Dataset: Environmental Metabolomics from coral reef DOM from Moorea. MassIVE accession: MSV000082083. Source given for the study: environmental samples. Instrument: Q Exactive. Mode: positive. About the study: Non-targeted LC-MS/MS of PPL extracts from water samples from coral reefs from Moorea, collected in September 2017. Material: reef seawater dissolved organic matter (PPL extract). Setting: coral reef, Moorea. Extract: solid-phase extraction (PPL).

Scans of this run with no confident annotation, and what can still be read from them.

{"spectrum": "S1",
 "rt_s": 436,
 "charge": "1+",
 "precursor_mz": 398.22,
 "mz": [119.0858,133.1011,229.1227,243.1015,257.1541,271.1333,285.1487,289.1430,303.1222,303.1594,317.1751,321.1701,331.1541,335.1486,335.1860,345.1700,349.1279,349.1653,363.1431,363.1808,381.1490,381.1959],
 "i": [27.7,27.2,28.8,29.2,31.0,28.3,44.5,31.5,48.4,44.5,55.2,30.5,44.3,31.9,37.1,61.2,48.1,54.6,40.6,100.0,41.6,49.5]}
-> By mass alone: 133.1011 C10H13+, 119.0858 C9H11+. No confident formula. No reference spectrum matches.

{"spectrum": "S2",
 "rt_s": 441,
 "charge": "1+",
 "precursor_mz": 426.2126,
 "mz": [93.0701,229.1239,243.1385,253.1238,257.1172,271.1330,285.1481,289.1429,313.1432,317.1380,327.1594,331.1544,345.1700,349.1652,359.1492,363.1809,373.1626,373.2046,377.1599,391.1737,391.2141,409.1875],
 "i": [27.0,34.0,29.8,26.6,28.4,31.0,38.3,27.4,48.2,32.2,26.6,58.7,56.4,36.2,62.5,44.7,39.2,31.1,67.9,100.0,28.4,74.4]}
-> By mass alone: 93.0701 C7H9+. No confident formula. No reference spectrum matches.

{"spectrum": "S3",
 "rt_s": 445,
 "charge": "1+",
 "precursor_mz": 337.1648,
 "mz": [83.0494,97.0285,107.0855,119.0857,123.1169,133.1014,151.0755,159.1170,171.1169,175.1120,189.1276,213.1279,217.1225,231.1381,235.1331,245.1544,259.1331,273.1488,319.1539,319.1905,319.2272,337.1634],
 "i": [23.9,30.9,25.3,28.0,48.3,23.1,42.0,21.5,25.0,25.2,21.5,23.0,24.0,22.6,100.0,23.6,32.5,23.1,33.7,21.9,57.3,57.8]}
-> By mass alone: 171.1169 C13H15+, 159.1170 C12H15+, 133.1014 C10H13+, 123.1169 C9H15+, 119.0857 C9H11+, 107.0855 C8H11+, 97.0285 C5H5O2+, 83.0494 C5H7O+. No confident formula. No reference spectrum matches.

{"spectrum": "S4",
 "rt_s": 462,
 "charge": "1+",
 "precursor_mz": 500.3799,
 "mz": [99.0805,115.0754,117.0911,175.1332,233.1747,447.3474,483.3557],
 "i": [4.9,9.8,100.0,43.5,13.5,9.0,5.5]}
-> By mass alone: 117.0911 C6H13O2+, 115.0754 C6H11O2+. No confident formula. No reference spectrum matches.

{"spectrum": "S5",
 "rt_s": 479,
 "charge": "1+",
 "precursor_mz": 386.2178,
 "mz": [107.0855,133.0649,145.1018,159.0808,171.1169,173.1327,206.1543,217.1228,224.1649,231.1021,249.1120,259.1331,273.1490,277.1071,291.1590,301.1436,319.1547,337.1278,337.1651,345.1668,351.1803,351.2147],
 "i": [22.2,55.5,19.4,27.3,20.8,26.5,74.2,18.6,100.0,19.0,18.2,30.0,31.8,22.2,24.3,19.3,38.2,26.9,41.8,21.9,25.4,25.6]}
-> By mass alone: 173.1327 C13H17+, 171.1169 C13H15+, 145.1018 C11H13+, 107.0855 C8H11+. No confident formula. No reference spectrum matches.

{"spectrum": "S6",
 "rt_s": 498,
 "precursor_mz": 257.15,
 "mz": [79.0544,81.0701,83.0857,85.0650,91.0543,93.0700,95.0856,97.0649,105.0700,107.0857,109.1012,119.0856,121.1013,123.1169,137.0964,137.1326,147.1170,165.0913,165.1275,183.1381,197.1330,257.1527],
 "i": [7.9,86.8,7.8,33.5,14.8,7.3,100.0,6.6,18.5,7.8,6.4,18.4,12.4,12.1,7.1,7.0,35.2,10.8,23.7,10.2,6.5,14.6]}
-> By mass alone: 165.1275 C11H17O+, 165.0913 C10H13O2+, 147.1170 C11H15+, 137.1326 C10H17+, 137.0964 C9H13O+, 123.1169 C9H15+, 121.1013 C9H13+, 119.0856 C9H11+, 109.1012 C8H13+, 107.0857 C8H11+, 105.0700 C8H9+, 97.0649 C6H9O+, 95.0856 C7H11+, 93.0700 C7H9+, 91.0543 C7H7+, 85.0650 C5H9O+, 83.0857 C6H11+, 81.0701 C6H9+, 79.0544 C6H7+. No confident formula. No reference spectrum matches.

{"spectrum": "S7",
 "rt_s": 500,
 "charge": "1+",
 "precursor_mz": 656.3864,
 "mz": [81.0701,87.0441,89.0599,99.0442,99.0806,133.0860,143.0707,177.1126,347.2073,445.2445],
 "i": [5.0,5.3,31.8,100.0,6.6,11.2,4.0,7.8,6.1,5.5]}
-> By mass alone: 133.0860 C6H13O3+, 99.0806 C6H11O+, 99.0442 C5H7O2+, 89.0599 C4H9O2+, 87.0441 C4H7O2+. Commonly read as 89.0599 (polyethylene glycol unit), though other structures fit. No confident formula. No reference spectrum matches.

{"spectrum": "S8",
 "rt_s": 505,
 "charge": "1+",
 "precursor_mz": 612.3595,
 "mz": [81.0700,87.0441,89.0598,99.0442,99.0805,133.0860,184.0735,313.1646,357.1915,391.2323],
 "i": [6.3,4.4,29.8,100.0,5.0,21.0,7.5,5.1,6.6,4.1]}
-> By mass alone: 133.0860 C6H13O3+, 99.0442 C5H7O2+, 89.0598 C4H9O2+, 81.0700 C6H9+. Commonly read as 133.0860 (polyethylene glycol unit), 89.0598 (polyethylene glycol unit), though other structures fit. No confident formula. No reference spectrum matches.

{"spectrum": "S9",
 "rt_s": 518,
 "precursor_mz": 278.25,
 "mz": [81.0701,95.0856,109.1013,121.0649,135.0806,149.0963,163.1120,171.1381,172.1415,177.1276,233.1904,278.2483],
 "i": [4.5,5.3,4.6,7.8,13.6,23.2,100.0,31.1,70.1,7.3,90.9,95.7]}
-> By mass alone: 163.1120 C11H15O+, 149.0963 C10H13O+. No confident formula. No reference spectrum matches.

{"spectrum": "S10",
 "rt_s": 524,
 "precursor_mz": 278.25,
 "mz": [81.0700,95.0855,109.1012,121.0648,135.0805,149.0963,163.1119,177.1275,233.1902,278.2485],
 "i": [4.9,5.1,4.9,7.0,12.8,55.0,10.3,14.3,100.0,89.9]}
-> By mass alone: 149.0963 C10H13O+. No confident formula. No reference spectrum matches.

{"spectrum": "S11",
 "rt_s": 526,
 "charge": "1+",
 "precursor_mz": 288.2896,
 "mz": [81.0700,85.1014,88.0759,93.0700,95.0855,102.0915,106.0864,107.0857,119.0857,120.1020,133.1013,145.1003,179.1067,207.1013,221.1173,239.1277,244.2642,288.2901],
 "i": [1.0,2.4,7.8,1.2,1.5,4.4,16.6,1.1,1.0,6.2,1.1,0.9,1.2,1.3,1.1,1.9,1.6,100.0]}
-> By mass alone: 120.1020 C5H14NO2+, 106.0864 C4H12NO2+, 102.0915 C5H12NO+, 88.0759 C4H10NO+, 85.1014 C6H13+, 81.0700 C6H9+. No confident formula. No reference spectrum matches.

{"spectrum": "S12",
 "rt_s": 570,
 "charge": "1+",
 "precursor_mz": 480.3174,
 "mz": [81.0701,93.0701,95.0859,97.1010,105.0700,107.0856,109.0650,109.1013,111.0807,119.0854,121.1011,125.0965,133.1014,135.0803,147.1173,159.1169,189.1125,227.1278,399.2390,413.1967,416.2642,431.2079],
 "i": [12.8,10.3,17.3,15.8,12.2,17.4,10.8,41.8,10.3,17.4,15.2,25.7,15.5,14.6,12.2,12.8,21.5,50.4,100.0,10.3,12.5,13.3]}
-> By mass alone: 159.1169 C12H15+, 147.1173 C11H15+, 135.0803 C9H11O+, 133.1014 C10H13+, 125.0965 C8H13O+, 121.1011 C9H13+, 119.0854 C9H11+, 111.0807 C7H11O+, 109.1013 C8H13+, 109.0650 C7H9O+, 107.0856 C8H11+, 105.0700 C8H9+, 97.1010 C7H13+, 95.0859 C7H11+, 93.0701 C7H9+, 81.0701 C6H9+. No confident formula. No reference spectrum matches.

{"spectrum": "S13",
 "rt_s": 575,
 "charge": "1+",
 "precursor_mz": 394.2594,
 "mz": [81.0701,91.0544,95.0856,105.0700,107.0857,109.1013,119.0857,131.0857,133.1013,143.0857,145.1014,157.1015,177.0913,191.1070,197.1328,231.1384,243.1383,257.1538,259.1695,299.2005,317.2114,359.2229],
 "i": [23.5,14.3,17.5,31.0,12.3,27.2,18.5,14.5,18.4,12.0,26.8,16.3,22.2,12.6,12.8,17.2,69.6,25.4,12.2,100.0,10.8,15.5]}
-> By mass alone: 157.1015 C12H13+, 145.1014 C11H13+, 143.0857 C11H11+, 133.1013 C10H13+, 131.0857 C10H11+, 119.0857 C9H11+, 109.1013 C8H13+, 107.0857 C8H11+, 105.0700 C8H9+, 95.0856 C7H11+, 91.0544 C7H7+, 81.0701 C6H9+. No confident formula. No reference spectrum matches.

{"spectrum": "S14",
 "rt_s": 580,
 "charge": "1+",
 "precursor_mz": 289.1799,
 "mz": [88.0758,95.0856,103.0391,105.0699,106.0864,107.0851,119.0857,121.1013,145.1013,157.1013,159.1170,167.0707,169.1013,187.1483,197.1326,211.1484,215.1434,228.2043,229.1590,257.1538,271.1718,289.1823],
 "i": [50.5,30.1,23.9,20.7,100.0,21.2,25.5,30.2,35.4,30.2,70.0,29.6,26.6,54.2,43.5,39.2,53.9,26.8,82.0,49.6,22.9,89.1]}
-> By mass alone: 169.1013 C13H13+, 167.0707 C9H11O3+, 159.1170 C12H15+, 157.1013 C12H13+, 145.1013 C11H13+, 121.1013 C9H13+, 119.0857 C9H11+, 105.0699 C8H9+, 103.0391 C4H7O3+, 95.0856 C7H11+, 88.0758 C4H10NO+. No confident formula. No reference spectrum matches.

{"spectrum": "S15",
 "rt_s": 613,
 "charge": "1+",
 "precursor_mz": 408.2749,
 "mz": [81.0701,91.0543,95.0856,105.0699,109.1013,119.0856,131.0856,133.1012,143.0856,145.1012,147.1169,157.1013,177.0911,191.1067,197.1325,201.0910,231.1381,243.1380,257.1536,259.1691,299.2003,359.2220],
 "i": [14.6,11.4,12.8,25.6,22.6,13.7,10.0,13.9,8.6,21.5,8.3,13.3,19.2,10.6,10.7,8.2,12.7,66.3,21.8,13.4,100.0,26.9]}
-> By mass alone: 157.1013 C12H13+, 147.1169 C11H15+, 145.1012 C11H13+, 143.0856 C11H11+, 133.1012 C10H13+, 131.0856 C10H11+, 119.0856 C9H11+, 109.1013 C8H13+, 105.0699 C8H9+, 95.0856 C7H11+, 91.0543 C7H7+, 81.0701 C6H9+. No confident formula. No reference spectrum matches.

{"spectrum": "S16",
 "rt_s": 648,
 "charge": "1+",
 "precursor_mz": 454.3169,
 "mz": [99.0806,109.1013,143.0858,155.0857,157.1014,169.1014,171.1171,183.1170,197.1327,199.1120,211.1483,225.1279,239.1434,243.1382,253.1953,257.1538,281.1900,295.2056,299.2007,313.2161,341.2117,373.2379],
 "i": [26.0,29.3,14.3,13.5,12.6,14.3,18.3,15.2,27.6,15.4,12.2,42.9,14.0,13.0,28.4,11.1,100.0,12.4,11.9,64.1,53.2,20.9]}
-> By mass alone: 171.1171 C13H15+, 169.1014 C13H13+, 157.1014 C12H13+, 155.0857 C12H11+, 143.0858 C11H11+, 109.1013 C8H13+, 99.0806 C6H11O+. No confident formula. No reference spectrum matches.

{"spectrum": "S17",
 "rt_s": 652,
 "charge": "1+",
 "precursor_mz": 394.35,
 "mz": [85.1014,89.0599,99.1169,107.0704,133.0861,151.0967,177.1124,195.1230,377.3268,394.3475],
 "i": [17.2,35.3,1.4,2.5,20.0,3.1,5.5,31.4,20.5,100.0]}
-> By mass alone: 151.0967 C6H15O4+, 133.0861 C6H13O3+, 107.0704 C4H11O3+, 89.0599 C4H9O2+, 85.1014 C6H13+. Commonly read as 133.0861 (polyethylene glycol unit), 89.0599 (polyethylene glycol unit), though other structures fit. No confident formula. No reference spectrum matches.

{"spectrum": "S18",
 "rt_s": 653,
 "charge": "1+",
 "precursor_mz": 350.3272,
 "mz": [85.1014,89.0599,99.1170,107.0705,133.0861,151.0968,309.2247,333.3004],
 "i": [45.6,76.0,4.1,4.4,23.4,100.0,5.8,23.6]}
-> By mass alone: 151.0968 C6H15O4+, 133.0861 C6H13O3+, 89.0599 C4H9O2+, 85.1014 C6H13+. Commonly read as 133.0861 (polyethylene glycol unit), 89.0599 (polyethylene glycol unit), though other structures fit. No confident formula. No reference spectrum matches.

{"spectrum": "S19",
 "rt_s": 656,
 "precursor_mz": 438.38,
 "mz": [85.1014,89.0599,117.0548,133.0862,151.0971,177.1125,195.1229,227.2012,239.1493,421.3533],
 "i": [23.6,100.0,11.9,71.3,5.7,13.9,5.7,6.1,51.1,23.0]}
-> By mass alone: 151.0971 C6H15O4+, 133.0862 C6H13O3+, 117.0548 C5H9O3+, 89.0599 C4H9O2+, 85.1014 C6H13+. Commonly read as 133.0862 (polyethylene glycol unit), 89.0599 (polyethylene glycol unit), though other structures fit. No confident formula. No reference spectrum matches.

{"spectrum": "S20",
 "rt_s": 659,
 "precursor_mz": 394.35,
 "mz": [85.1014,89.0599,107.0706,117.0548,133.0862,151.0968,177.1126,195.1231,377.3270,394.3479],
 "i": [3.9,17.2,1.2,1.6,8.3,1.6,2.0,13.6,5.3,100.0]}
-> By mass alone: 151.0968 C6H15O4+, 133.0862 C6H13O3+, 117.0548 C5H9O3+, 107.0706 C4H11O3+, 89.0599 C4H9O2+, 85.1014 C6H13+. Commonly read as 133.0862 (polyethylene glycol unit), 89.0599 (polyethylene glycol unit), though other structures fit. No confident formula. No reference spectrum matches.

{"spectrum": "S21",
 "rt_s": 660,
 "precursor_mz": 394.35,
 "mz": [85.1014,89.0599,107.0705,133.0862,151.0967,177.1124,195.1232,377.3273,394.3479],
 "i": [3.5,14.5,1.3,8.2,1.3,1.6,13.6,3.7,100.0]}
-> By mass alone: 151.0967 C6H15O4+, 133.0862 C6H13O3+, 107.0705 C4H11O3+, 89.0599 C4H9O2+, 85.1014 C6H13+. Commonly read as 133.0862 (polyethylene glycol unit), 89.0599 (polyethylene glycol unit), though other structures fit. No confident formula. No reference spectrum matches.

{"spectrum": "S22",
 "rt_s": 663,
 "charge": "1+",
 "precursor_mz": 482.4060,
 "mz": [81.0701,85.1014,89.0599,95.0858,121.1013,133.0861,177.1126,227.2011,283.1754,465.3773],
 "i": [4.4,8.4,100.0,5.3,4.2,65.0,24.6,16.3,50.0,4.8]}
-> By mass alone: 133.0861 C6H13O3+, 95.0858 C7H11+, 89.0599 C4H9O2+, 85.1014 C6H13+. Commonly read as 133.0861 (polyethylene glycol unit), 89.0599 (polyethylene glycol unit), though other structures fit. No confident formula. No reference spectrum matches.
